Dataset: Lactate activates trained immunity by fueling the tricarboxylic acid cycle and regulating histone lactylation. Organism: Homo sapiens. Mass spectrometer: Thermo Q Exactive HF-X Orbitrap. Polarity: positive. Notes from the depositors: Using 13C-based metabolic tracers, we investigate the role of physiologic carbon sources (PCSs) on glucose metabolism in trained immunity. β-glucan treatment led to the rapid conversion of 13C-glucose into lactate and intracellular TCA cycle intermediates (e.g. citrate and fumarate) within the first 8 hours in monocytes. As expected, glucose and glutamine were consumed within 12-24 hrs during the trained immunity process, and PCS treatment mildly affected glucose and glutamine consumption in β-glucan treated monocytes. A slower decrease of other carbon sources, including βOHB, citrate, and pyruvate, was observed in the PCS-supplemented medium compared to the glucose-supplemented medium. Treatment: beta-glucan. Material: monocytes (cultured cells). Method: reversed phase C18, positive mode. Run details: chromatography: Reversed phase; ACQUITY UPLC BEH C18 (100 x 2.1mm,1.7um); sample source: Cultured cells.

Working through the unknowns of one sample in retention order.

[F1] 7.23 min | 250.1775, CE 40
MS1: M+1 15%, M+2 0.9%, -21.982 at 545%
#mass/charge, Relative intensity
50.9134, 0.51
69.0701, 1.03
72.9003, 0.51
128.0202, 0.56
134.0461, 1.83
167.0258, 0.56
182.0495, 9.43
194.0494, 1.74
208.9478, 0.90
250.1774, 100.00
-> Ion formula C13H25NNaO2+; adduct and structure open. Another ion of the same compound would help confirm this.

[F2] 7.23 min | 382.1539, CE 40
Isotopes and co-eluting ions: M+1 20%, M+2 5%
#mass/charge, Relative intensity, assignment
69.0699, 2.33, 
134.0462, 7.57, C5H4N5+
152.0567, 2.01, 
165.0231, 4.79, C6H5N4S+
182.0496, 100.00, C6H8N5S+
194.0495, 27.71, C7H8N5S+
250.1119, 58.79, C11H16N5S+ from *n1cnc2c(NCC=C(C)C)nc(SC)nc21
382.1537, 45.75, precursor
-> [M+H]+ of C16H23N5O4S, probably CSc1nc(NCC=C(C)C)c2ncn(C3OC(CO)C(O)C3O)c2n1. Likely class: Purine nucleosides.
Structure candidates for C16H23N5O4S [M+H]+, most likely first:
  CSc1nc(NCC=C(C)C)c2ncn(C3OC(CO)C(O)C3O)c2n1 0.78
  other 0.22

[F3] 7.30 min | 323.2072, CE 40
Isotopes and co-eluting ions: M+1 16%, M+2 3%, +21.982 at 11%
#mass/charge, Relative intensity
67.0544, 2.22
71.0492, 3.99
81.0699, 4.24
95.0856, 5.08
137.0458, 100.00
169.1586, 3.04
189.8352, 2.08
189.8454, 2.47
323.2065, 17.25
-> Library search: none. Candidate ion formulas, none certain: C16H27N4O3+ 0.78. Top candidate: [M+H]+ of C16H26N4O3. If C16H27N4O3+: assigned ions: 137.0458 C5H5N4O+, 95.0856 C7H11+, 81.0699 C6H9+.

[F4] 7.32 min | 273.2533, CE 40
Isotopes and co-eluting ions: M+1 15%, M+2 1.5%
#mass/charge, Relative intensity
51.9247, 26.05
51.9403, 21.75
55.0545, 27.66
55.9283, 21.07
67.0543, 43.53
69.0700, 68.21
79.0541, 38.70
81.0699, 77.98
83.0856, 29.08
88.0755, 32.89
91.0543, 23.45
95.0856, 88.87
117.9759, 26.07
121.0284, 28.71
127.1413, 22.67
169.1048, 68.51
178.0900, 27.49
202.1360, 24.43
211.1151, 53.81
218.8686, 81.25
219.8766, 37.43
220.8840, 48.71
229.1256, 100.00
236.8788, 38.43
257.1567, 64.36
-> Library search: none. No formula scored well. Fragments with one fitting formula: 88.0755 C4H10NO+, 83.0856 C6H11+, 69.0700 C5H9+, 67.0543 C5H7+, 55.0545 C4H7+.

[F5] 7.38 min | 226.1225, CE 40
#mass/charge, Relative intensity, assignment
55.0545, 4.16, C4H7+
67.0543, 4.72, C5H7+
69.0699, 3.02, 
71.0491, 4.95, C4H7O+
79.0541, 3.02, 
81.0698, 8.48, C6H9+
83.0854, 7.23, C6H11+
91.0542, 100.00, C7H7+
93.0698, 5.23, C7H9+
95.0856, 6.64, C7H11+
97.1011, 3.40, 
100.1120, 3.08, 
101.1156, 2.88, 
107.0855, 3.86, 
111.0802, 2.62, 
121.1011, 2.76, 
148.0755, 7.16, C9H10NO+ (loss of C6H6)
149.1326, 2.97, 
159.1169, 2.25, 
163.1480, 6.30, 
171.0137, 3.48, 
173.1323, 3.39, 
180.1747, 12.35, 
181.1011, 9.28, C14H13+ (loss of CH3NO)
181.1584, 2.75, 
185.0298, 2.73, 
198.1853, 2.43, 
215.0400, 4.37, 
226.1225, 14.53, precursor
-> Ion formula probably C15H16NO+. The call may need more than this one scan. The spectrum may be mixed.

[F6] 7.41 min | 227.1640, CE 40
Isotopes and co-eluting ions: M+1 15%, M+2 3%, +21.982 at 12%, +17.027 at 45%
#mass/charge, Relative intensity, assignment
55.0545, 8.36, C4H7+
67.0543, 37.55, C5H7+
69.0699, 8.92, C5H9+
71.0492, 100.00, C4H7O+
79.0542, 14.92, C6H7+
81.0699, 39.36, C6H9+
83.0856, 14.11, C6H11+
91.0541, 11.72, C7H7+
92.0577, 3.16, 
93.0699, 26.78, C7H9+
95.0855, 27.20, C7H11+
97.0648, 7.54, C6H9O+
103.1283, 3.25, 
105.0699, 4.19, C8H9+
107.0854, 14.11, C8H11+
109.1011, 9.33, C8H13+
111.0809, 3.25, 
117.0697, 8.66, C9H9+
119.0855, 3.84, 
121.1014, 4.89, C9H13+
131.0855, 7.24, C10H11+ (loss of C3H12O3)
133.1010, 8.09, C10H13+ (loss of C3H10O3)
135.0803, 3.40, 
135.1166, 12.99, C10H15+ (loss of C3H8O3)
149.1324, 20.14, C11H17+ (loss of C2H6O3)
155.0190, 4.80, 
159.1168, 11.85, C12H15+ (loss of CH8O3)
171.0141, 13.77, 
175.1479, 6.38, 
177.1273, 9.09, C12H17O+ (loss of CH6O2)
181.1777, 5.09, 
185.0299, 22.52, 
201.0246, 11.96, 
209.1320, 3.97, 
209.1524, 3.55, 
215.0398, 25.10, 
-> Ion C13H23O3+, likely [M+H]+ of C13H22O3; structure open.

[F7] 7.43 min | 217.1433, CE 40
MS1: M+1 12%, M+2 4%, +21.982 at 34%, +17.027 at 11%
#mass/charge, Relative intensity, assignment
55.0545, 36.21, C4H7+
64.0219, 4.24, 
65.0133, 5.58, 
67.0543, 8.39, C5H7+
69.0336, 6.78, C4H5O+
69.0699, 9.49, C5H9+
79.0543, 16.78, C6H7+
81.0699, 11.78, C6H9+
83.0855, 30.71, C6H11+
91.0544, 6.00, C7H7+
93.0699, 14.45, C7H9+
95.0853, 4.31, C7H11+
97.1012, 71.09, C7H13+
107.0856, 25.88, C8H11+
124.9497, 4.39, 
125.0961, 100.00, C8H13O+ (loss of C3H8O3)
129.9765, 4.51, 
131.0854, 5.27, C10H11+ (loss of CH10O4)
135.0805, 18.43, C9H11O+ (loss of C2H10O3)
147.0057, 4.39, 
153.0912, 16.00, C9H13O2+ (loss of C2H8O2)
157.1223, 6.51, C9H17O2+ (loss of C2H4O2)
171.1014, 5.16, C9H15O3+ (loss of C2H6O)
171.1170, 5.57, 
199.1108, 5.69, 
203.1277, 56.05, C10H19O4+ (loss of CH2)
-> [M+H]+ of C11H20O4; best candidate, uncertain: Dimethyl azelate, COC(=O)CCCCCCCC(=O)OC.
Structure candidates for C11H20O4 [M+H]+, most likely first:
  Dimethyl azelate, COC(=O)CCCCCCCC(=O)OC 0.69
  10-Methoxy-10-oxodecanoic acid, COC(=O)CCCCCCCCC(=O)O 0.04
  other 0.27

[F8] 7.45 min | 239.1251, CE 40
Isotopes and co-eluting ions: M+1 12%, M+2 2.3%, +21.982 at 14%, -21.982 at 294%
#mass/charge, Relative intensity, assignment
56.9204, 7.17, 
57.0702, 9.92, C4H9+
63.0120, 6.76, 
67.0544, 8.75, C5H7+
69.0700, 9.41, C5H9+
79.0539, 8.44, C6H7+
81.0700, 19.49, C6H9+
89.0597, 74.37, C4H9O2+
91.0572, 7.97, 
95.0856, 18.07, C7H11+
98.1295, 8.47, 
105.0335, 7.62, C7H5O+
105.0699, 11.57, C8H9+
106.9165, 8.07, 
109.1013, 8.01, C8H13+
117.0694, 7.59, C9H9+
119.0856, 14.92, C9H11+
133.0860, 26.15, C6H13O3+
165.0546, 8.32, 
193.1590, 28.54, 
211.0269, 11.91, 
221.1532, 40.09, 
225.0428, 44.24, 
225.0605, 14.23, 
227.0223, 39.53, 
239.1252, 100.00, precursor
-> [M+Na]+ of C11H20O4; best candidate, uncertain: Dimethyl azelate, COC(=O)CCCCCCCC(=O)OC. Another ion of the same compound would help confirm this.

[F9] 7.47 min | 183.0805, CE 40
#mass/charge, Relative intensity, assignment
81.0699, 2.04, 
95.0492, 10.72, C6H7O+ (loss of C7H4)
95.0856, 3.11, 
105.0335, 100.00, C7H5O+ benzoyl
132.9587, 3.06, 
154.9075, 10.27, 
155.9747, 2.82, 
183.0805, 12.45, precursor
-> [M+H]+ of C13H10O, probably Benzophenone, O=C(c1ccccc1)c1ccccc1. Likely class: Benzene and substituted derivatives. The spectrum may be mixed.
Structure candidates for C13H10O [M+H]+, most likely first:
  Benzophenone, O=C(c1ccccc1)c1ccccc1 0.86
  other 0.14

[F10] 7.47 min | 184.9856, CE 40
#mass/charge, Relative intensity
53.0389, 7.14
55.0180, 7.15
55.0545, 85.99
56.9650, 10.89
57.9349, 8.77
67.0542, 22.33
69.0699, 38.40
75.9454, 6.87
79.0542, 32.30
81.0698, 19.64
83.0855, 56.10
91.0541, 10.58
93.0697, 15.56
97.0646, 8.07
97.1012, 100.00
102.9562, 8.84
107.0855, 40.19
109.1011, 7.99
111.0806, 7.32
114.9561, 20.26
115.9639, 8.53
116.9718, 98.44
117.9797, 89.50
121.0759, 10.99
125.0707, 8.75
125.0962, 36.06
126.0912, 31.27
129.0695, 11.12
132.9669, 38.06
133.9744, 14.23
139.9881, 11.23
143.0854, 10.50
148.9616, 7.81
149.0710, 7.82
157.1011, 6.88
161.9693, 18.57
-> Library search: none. No formula scored well. The spectrum may be mixed.

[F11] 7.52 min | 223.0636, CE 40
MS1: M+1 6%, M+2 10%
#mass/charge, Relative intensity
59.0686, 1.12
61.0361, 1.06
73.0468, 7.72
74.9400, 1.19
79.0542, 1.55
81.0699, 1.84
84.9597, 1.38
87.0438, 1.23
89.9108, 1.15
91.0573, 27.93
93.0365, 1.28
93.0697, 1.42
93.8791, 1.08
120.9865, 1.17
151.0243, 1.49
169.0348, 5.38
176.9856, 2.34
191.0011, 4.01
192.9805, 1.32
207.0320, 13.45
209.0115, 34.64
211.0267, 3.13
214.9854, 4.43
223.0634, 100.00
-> Likely metal adduct ion.

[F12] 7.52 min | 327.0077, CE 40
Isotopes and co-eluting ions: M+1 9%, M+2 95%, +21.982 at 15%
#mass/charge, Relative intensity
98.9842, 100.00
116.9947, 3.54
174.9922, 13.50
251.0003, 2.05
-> Ion formula probably C9H19Cl3O4P+.
Structure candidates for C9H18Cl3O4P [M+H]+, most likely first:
  Tris(1-chloro-2-propyl)phosphate, CC(CCl)OP(=O)(OC(C)CCl)OC(C)CCl 0.30
  Tris(2-chloropropyl) phosphate, CC(Cl)COP(=O)(OCC(C)Cl)OCC(C)Cl 0.04
  other 0.66

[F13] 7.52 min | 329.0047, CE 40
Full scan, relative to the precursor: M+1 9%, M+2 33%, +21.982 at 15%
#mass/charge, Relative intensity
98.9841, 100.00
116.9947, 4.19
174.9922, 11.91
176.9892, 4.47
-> Ion formula probably C9H19Cl3O4P+. What was isolated is the M+2 isotope of that ion.

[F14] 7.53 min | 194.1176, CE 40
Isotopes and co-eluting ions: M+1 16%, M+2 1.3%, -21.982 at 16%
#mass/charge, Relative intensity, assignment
58.0653, 16.47, C3H8N+
67.0543, 3.63, 
79.0542, 2.73, 
81.0698, 3.66, 
91.0542, 2.80, 
93.0699, 3.83, 
107.0491, 22.19, C7H7O+ (loss of C4H9NO)
116.9680, 8.37, 
135.0440, 100.00, C8H7O2+ (loss of C3H9N)
194.1176, 87.55, precursor
-> [M]+ of C11H16NO2; best candidate, uncertain: (4-carboxyphenyl)methyl-trimethylazanium, C[N+](C)(C)Cc1ccc(C(=O)O)cc1.
Structure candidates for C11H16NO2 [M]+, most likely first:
  (4-carboxyphenyl)methyl-trimethylazanium, C[N+](C)(C)Cc1ccc(C(=O)O)cc1 0.56
  (3-carboxyphenyl)methyl-trimethylazanium, C[N+](C)(C)Cc1cccc(C(=O)O)c1 0.06
  other 0.38

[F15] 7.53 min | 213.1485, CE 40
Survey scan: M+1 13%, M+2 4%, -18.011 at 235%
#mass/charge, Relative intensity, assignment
55.0545, 19.87, C4H7+
57.0701, 22.40, C4H9+
67.0543, 69.04, C5H7+
69.0700, 32.79, C5H9+
71.0491, 20.31, C4H7O+
79.0543, 39.62, C6H7+
81.0699, 96.63, C6H9+
83.0856, 39.33, C6H11+
88.0758, 32.37, 
91.0542, 21.62, C7H7+
93.0699, 77.59, C7H9+
95.0855, 37.79, C7H11+
97.0648, 15.11, C6H9O+
99.0805, 11.38, C6H11O+
107.0856, 36.79, C8H11+
109.1015, 16.65, C8H13+
117.0697, 17.10, C9H9+ (loss of C3H12O3)
121.1013, 29.10, C9H13+ (loss of C3H8O3)
133.1013, 18.88, C10H13+ (loss of C2H8O3)
135.1169, 15.17, C10H15+ (loss of C2H6O3)
138.0677, 10.01, C8H10O2+•
149.1326, 29.27, C11H17+ (loss of CH2O2 + H2O)
153.9782, 17.24, 
156.9987, 30.00, 
157.1012, 14.06, 
159.1171, 19.69, C12H15+ (loss of 3 H2O)
171.0138, 100.00, 
172.9931, 12.29, 
177.1272, 13.27, C12H17O+ (loss of 2 H2O)
181.9727, 52.39, 
187.0093, 20.94, 
201.0246, 81.49, 
203.9261, 10.42, 
213.1464, 14.03, precursor
-> Ion formula C12H21O3+; adduct and structure open.

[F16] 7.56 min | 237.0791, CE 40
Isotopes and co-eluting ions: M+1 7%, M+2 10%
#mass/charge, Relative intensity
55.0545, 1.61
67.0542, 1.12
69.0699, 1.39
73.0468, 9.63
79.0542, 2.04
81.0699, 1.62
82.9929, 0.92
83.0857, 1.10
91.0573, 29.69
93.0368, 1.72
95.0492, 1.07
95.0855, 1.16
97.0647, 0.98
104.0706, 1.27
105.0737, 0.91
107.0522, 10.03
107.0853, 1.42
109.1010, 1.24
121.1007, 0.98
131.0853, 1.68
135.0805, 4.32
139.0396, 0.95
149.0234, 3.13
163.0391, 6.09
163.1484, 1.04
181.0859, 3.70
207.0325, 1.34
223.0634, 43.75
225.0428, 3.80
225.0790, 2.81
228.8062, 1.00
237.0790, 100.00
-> Likely siloxane background ion.
